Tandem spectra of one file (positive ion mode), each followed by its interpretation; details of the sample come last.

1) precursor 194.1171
194.1174	999 C11H16NO2+ (precursor)
188.9245	32
177.0543	69
171.0377	41
170.9732	48
153.0274	39
145.0280	35
141.9699	28
136.0469	44
135.0439	486 C8H7O2+
107.0488	37 C7H7O+
58.0656	143 C3H8N+
Assignment: Ion C11H16NO2+, likely [M+H]+ of C11H15NO2; structure open. This scan alone may not settle the call. Estimated probability 0.77. Eluted at 0.0 min.
Candidates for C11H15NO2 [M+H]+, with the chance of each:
  Butyl 4-aminobenzoate, CCCCOC(=O)c1ccc(N)cc1 (8%)
  CNC(C)Cc1cccc(C(=O)O)c1 (in silico) (5%)
  4-[2-(methylamino)propyl]benzoic acid, CNC(C)Cc1ccc(C(=O)O)cc1 (3%)
  something else (84%)

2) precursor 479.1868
204.0866	426 C8H14NO5+
186.0759	311 C8H12NO4+
168.0655	337 C8H10NO3+
144.0654	188 C6H10NO3+
139.0584	79
138.0548	999 C7H8NO2+
126.0548	228 C6H8NO2+
120.0807	45 C8H10N+
116.0707	45 C5H10NO2+
98.0599	52 C5H8NO+
84.0809	99 C5H10N+
84.0446	71 C4H6NO+
72.0810	51 C4H10N+
70.0654	53 C4H8N+
Assignment: Likely (NAG)(NAM)-None, CC(=O)NC1C(OC2C(CO)OC(O)C(NC(C)=O)C2OC(C)C(=O)O)OC(CO)C(O)C1O or a close isomer (C19H32N2O13, [M+H-H2O]+). Estimated probability 0.80. Eluted at 0.5 min.
Candidates, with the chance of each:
  (NAG)(NAM)-None, CC(=O)NC1C(OC2C(CO)OC(O)C(NC(C)=O)C2OC(C)C(=O)O)OC(CO)C(O)C1O as [M+H-H2O]+ (47%)
  (NAG)(anNAM)-None, CC(=O)NC1C(OC2C3COC(O3)C(NC(C)=O)C2OC(C)C(=O)O)OC(CO)C(O)C1O as [M+H]+ (7%)
  beta-MurNAc-(1->4)-GlcpNAc, CC(=O)NC1C(O)OC(CO)C(OC2OC(CO)C(O)C(OC(C)C(=O)O)C2NC(C)=O)C1O as [M+H-H2O]+ (7%)
  CC(=O)NC1C(OC(=O)C(C)OC2C(O)C(CO)OC(O)C2NC(C)=O)OC(CO)C(O)C1O as [M+H-H2O]+ (3%)
  something else (36%)

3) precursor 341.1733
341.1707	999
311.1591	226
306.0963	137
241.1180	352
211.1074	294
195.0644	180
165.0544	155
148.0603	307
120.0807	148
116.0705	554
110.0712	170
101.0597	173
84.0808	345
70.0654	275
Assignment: Small ions: 120.0807 C8H10N+, 116.0705 C5H10NO2+, 84.0808 C5H10N+, 70.0654 C4H8N+. Often a marker: 120.0807 (phenylalanine immonium), 84.0808 (lysine or pipecolate immonium), 70.0654 (proline immonium); isomers are possible. No confident formula. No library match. Eluted at 0.6 min.

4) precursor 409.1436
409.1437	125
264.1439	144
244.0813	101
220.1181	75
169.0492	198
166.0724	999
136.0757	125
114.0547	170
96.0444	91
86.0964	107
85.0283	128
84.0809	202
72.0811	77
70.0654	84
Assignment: Small ions: 114.0547 C5H8NO2+, 86.0964 C5H12N+, 85.0283 C4H5O2+, 84.0809 C5H10N+, 72.0811 C4H10N+, 70.0654 C4H8N+. Often a marker: 84.0809 (lysine or pipecolate immonium); isomers are possible. No confident formula. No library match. Eluted at 0.6 min.

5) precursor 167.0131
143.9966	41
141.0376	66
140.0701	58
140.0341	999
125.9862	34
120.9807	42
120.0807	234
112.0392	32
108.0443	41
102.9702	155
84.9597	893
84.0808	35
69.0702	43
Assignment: Likely inorganic or metal-containing ion. This scan alone may not settle the call. Estimated probability 0.78. Eluted at 0.7 min.

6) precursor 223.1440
223.1440	456 C12H19N2O2+ (precursor)
206.1169	105 C12H16NO2+
178.1223	131 C11H16NO+
176.1068	523 C11H14NO+
165.0546	290
155.9749	111
123.0915	285 C7H11N2+
121.0647	132 C8H9O+
120.0807	999 C8H10N+
119.0491	155 C8H7O+
101.0596	229 C5H9O2+
93.0698	170 C7H9+
84.0808	113 C5H10N+
58.0656	198 C3H8N+
Assignment: Composition C12H19N2O2+; not identified further. This scan alone may not settle the call. Estimated probability 0.90. Eluted at 0.7 min.

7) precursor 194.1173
194.1174	999 C11H16NO2+ (precursor)
177.0545	205
153.0547	58
149.0596	56 C9H9O2+
145.0283	90
135.0439	454 C8H7O2+
133.0284	198
105.0333	53 C7H5O+
104.0527	65
89.0598	95
84.0809	51 C5H10N+
70.0653	47 C4H8N+
58.0655	159 C3H8N+
56.0499	49 C3H6N+
Assignment: Ion C11H16NO2+, likely [M+H]+ of C11H15NO2; structure open. Estimated probability 0.78. Eluted at 0.7 min.

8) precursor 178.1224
178.1225	999 C11H16NO+ (precursor)
172.9426	22
155.9745	24
146.9613	45
138.0540	29
135.9453	38
128.9507	84
120.0524	45
119.0491	454 C8H7O+
91.0542	118 C7H7+
84.0808	31 C5H10N+
70.0655	25 C4H8N+
58.0656	210 C3H8N+
55.9348	31
Assignment: Tentatively trimethyl(phenacyl)azanium, C[N+](C)(C)CC(=O)c1ccccc1 or a related isomer (C11H16NO, [M]+). Estimated probability 0.51. Eluted at 0.7 min.
Candidates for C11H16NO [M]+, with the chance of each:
  trimethyl(phenacyl)azanium, C[N+](C)(C)CC(=O)c1ccccc1 (44%)
  something else (56%)

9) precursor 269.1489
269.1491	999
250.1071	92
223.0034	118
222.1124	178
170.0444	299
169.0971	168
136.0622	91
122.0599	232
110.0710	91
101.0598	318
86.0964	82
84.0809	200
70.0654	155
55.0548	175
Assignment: Formula candidates: C13H21N2O4+ (score 0.89, explains 82%). The first would be C13H20N2O4 as [M+H]+. Assuming C13H21N2O4+: fragments: 222.1124 C12H16NO3+, 170.0444 C7H8NO4+, 169.0971 C8H13N2O2+, 122.0599 C7H8NO+, 101.0598 C5H9O2+, 86.0964 C5H12N+, 84.0809 C5H10N+, 70.0654 C4H8N+, 55.0548 C4H7+. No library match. Eluted at 0.8 min.

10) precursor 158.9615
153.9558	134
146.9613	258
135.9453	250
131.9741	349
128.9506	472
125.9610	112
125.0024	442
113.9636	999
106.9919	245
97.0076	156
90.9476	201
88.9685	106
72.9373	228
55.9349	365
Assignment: Likely inorganic or metal-containing ion. Estimated probability 0.80. Eluted at 0.8 min.

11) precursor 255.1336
255.1332	168 C12H19N2O4+ (precursor)
237.1235	113 C12H17N2O3+
219.1133	85 C12H15N2O2+
176.1260	105
176.1077	74 C11H14NO+
175.1230	999 C11H15N2+
160.0759	74 C10H10NO+
158.0965	156 C11H12N+
149.1157	167
148.1120	863 C10H14N+
140.0341	374 C6H6NO3+
112.0504	86
94.0652	91 C6H8N+
84.0808	333 C5H10N+
Assignment: Tentatively pyrraline, NC(CCCCn1c(C=O)ccc1CO)C(=O)O or a related isomer (C12H18N2O4, [M+H]+). Estimated probability 0.51. Eluted at 0.8 min.
Candidates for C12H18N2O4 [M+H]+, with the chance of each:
  pyrraline, NC(CCCCn1c(C=O)ccc1CO)C(=O)O (19%)
  something else (81%)

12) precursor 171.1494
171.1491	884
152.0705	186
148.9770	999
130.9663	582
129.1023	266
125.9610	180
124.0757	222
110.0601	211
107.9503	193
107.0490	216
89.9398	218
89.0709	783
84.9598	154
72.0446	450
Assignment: Best ion formula, uncertain: C9H19N2O+. Some main peaks are unassigned, so the spectrum may be mixed. Eluted at 0.8 min.

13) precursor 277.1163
277.1174	999 C14H17N2O4+ (precursor)
259.1062	44 C14H15N2O3+
232.1152	105
231.1127	679 C13H15N2O2+
214.1436	41
185.1073	254 C12H13N2+
168.0806	45 C12H10N+
132.1016	51
120.0807	58 C8H10N+
86.0964	135 C5H12N+
84.0809	123 C5H10N+
84.0444	39 C4H6NO+
70.0654	75 C4H8N+
60.0448	49 C2H6NO+
Assignment: Best ion formula, uncertain: C14H17N2O4+. Estimated probability 0.65. Eluted at 0.8 min.

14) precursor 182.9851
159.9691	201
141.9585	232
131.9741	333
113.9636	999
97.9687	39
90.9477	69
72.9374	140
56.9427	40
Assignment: Likely inorganic or metal-containing ion. Estimated probability 0.80. Eluted at 0.8 min.

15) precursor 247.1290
247.1290	163 C10H19N2O5+ (precursor)
201.1232	713 C9H17N2O3+
156.1019	75 C8H14NO2+
155.1181	107 C8H15N2O+
132.1018	399 C6H14NO2+
116.0706	94 C5H10NO2+
112.0870	109
88.0390	85 C3H6NO2+
86.0965	999 C5H12N+
84.0809	89 C5H10N+
74.0239	139 C2H4NO2+
72.0811	76 C4H10N+
70.0654	248 C4H8N+
70.0291	246 C3H4NO+
Assignment: Ion C10H19N2O5+, likely [M+H]+ of C10H18N2O5; structure open. Estimated probability 0.96. Eluted at 0.8 min.
Candidates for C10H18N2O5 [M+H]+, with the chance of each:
  Asp-Ile, CCC(C)C(NC(=O)C(N)CC(=O)O)C(=O)O (30%)
  aspartylleucine, CC(C)CC(NC(=O)C(N)CC(=O)O)C(=O)O (18%)
  something else (52%)

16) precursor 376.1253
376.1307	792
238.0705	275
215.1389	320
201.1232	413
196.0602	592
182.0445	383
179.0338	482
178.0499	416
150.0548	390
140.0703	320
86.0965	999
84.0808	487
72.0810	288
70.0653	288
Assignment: Small ions: 86.0965 C5H12N+, 84.0808 C5H10N+, 72.0810 C4H10N+, 70.0653 C4H8N+. Often a marker: 86.0965 (leucine or isoleucine immonium), 84.0808 (lysine or pipecolate immonium), 70.0653 (proline immonium); isomers are possible. No confident formula. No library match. Eluted at 0.8 min.

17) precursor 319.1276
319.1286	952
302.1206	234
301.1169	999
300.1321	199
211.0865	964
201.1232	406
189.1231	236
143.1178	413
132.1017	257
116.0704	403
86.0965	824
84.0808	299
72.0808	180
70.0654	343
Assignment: Likely metal adduct ion. Estimated probability 0.55. Eluted at 0.9 min.

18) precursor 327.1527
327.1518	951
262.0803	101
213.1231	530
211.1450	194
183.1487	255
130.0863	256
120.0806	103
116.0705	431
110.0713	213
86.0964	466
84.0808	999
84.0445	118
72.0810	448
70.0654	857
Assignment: Small ions: 120.0806 C8H10N+, 116.0705 C5H10NO2+, 86.0964 C5H12N+, 84.0808 C5H10N+, 84.0445 C4H6NO+, 72.0810 C4H10N+, 70.0654 C4H8N+. Often a marker: 86.0964 (leucine or isoleucine immonium), 84.0808 (lysine or pipecolate immonium), 70.0654 (proline immonium); isomers are possible. No confident formula. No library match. Eluted at 0.9 min.

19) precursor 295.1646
295.1646	999 C15H23N2O4+ (precursor)
277.1897	148
232.1329	121 C14H18NO2+
220.1333	164 C13H18NO2+
215.0483	88
130.0860	269 C6H12NO2+
129.1021	86 C6H13N2O+
120.0807	86 C8H10N+
112.1117	109 C7H14N+
101.0597	94 C5H9O2+
86.0965	133 C5H12N+
84.0808	850 C5H10N+
72.0810	210 C4H10N+
70.0654	215 C4H8N+
Assignment: Best ion formula, uncertain: C15H23N2O4+. Estimated probability 0.55. Eluted at 0.9 min.

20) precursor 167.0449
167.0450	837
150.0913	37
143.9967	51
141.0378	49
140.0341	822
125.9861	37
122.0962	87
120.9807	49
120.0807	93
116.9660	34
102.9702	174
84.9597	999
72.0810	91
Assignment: Composition C7H7N2O3+; not identified further. This scan alone may not settle the call. Eluted at 0.9 min.

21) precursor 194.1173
194.1173	999 C11H16NO2+ (precursor)
177.0543	154
170.9726	36
153.0544	177
145.0281	97
136.0476	35
135.0438	507 C8H7O2+
125.0595	57 C7H9O2+
112.0868	44
89.0599	55
86.0965	42 C5H12N+
84.0807	40 C5H10N+
70.0654	97 C4H8N+
58.0655	167 C3H8N+
Assignment: Ion C11H16NO2+, likely [M+H]+ of C11H15NO2; structure open. Estimated probability 0.81. Eluted at 0.9 min.

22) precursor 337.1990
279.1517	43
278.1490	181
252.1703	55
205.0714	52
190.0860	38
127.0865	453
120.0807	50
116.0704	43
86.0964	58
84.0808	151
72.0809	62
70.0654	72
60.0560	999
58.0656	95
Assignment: Small ions: 120.0807 C8H10N+, 86.0964 C5H12N+, 84.0808 C5H10N+, 72.0809 C4H10N+, 70.0654 C4H8N+, 58.0656 C3H8N+. Often a marker: 84.0808 (lysine or pipecolate immonium); isomers are possible. No confident formula. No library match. Eluted at 0.9 min.

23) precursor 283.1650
283.1645	999 C14H23N2O4+ (precursor)
219.1222	40
183.1126	184 C9H15N2O2+
152.0570	34 C7H8N2O2+•
134.0963	38 C9H12N+
130.0861	50 C6H12NO2+
128.0702	53 C6H10NO2+
101.0598	77 C5H9O2+
86.0964	48 C5H12N+
84.0809	164 C5H10N+
83.0604	119 C4H7N2+
72.0810	55 C4H10N+
70.0654	116 C4H8N+
55.0547	55 C4H7+
Assignment: Best ion formula, uncertain: C14H23N2O4+. This scan alone may not settle the call. Estimated probability 0.79. Eluted at 0.9 min.

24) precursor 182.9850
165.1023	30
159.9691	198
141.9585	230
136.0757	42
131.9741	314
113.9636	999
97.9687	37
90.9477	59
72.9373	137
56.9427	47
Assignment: Likely inorganic or metal-containing ion. Estimated probability 0.80. Eluted at 1.0 min.

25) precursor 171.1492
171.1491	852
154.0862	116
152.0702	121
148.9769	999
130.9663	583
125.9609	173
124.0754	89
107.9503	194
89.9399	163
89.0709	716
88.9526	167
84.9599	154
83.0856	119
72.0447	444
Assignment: Ion C9H19N2O+, likely [M+H]+ of C9H18N2O; structure open. Some main peaks are unassigned, so the spectrum may be mixed. Eluted at 1.0 min.

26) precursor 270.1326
270.1324	999 C13H20NO5+ (precursor)
251.1389	69
225.0694	23
224.1279	275 C12H18NO3+
140.0705	253 C7H10NO2+
130.0857	50 C6H12NO2+
120.0804	59 C8H10N+
116.0703	43 C5H10NO2+
86.0964	114 C5H12N+
85.0649	100 C5H9O+
84.0808	190 C5H10N+
84.0443	42 C4H6NO+
72.0809	103 C4H10N+
70.0654	125 C4H8N+
Assignment: Ion C13H20NO5+, likely [M+H]+ of C13H19NO5; structure open. This scan alone may not settle the call. Estimated probability 0.71. Eluted at 1.0 min.

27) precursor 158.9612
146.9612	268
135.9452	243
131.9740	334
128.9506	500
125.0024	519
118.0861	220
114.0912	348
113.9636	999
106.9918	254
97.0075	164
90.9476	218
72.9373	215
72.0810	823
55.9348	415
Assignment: Likely inorganic or metal-containing ion. Estimated probability 0.80. Eluted at 1.1 min.

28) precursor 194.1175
194.1173	999 C11H16NO2+ (precursor)
177.0546	169
170.9729	35
153.0546	72
149.0597	34 C9H9O2+
145.0282	118
144.0655	27
136.0475	42
135.0439	506 C8H7O2+
112.0866	62
89.0597	54
84.0809	35 C5H10N+
70.0654	76 C4H8N+
58.0655	136 C3H8N+
Assignment: Best ion formula, uncertain: C11H16NO2+. Estimated probability 0.79. Eluted at 1.1 min.
Candidates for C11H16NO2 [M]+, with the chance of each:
  (4-carboxyphenyl)methyl-trimethylazanium, C[N+](C)(C)Cc1ccc(C(=O)O)cc1 (16%)
  something else (84%)

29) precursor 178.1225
178.1225	999 C11H16NO+ (precursor)
155.9746	18
146.9613	32
135.9453	24
128.9505	55
120.0525	42
119.0491	466 C8H7O+
91.0542	112 C7H7+
59.0733	17
58.0656	191 C3H8N+
55.9349	18
Assignment: Tentatively trimethyl(phenacyl)azanium, C[N+](C)(C)CC(=O)c1ccccc1 or a related isomer (C11H16NO, [M]+). Estimated probability 0.51. Eluted at 1.1 min.
Candidates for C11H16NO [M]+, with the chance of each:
  trimethyl(phenacyl)azanium, C[N+](C)(C)CC(=O)c1ccccc1 (44%)
  something else (56%)

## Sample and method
Organism or sample type: Mus musculus
Acquired on: Q Exactive
Preparation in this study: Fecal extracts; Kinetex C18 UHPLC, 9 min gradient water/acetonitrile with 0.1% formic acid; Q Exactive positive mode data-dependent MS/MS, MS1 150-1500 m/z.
This injection: strain: C57BL/6N; method: C18 UHPLC, Q Exactive, positive mode; material: feces
Data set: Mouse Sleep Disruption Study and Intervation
